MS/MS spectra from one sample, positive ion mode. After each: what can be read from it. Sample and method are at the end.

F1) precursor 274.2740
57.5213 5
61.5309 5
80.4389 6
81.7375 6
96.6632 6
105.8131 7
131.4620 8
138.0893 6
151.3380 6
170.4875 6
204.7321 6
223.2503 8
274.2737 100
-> Composition C16H36NO2+; not identified further. A better scan would help confirm this. Observed at 131 s.

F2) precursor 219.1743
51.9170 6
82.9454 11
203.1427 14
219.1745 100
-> Composition C15H23O+; not identified further. Observed at 134 s.

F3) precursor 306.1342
53.0510 5
55.0550 13 C4H7+
75.0581 5
83.0860 30 C6H11+
97.1016 14 C7H13+
161.9182 7
167.9936 100 C7H6NS2+ (C10H18 lost)
220.8576 8
251.0379 7
306.1344 39 C17H24NS2+ (precursor)
-> Ion formula probably C17H24NS2+. (p = 0.51). Observed at 135 s.

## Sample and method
Species named by the depositors: Rattus norvegicus
Mass spectrometer: Q Exactive
Preparation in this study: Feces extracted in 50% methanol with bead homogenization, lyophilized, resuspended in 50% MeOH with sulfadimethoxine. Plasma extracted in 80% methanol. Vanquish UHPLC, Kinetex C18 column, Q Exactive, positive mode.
Sample: method: wash method
Dataset: ONR Primary - Stool and Plasma
Keywords: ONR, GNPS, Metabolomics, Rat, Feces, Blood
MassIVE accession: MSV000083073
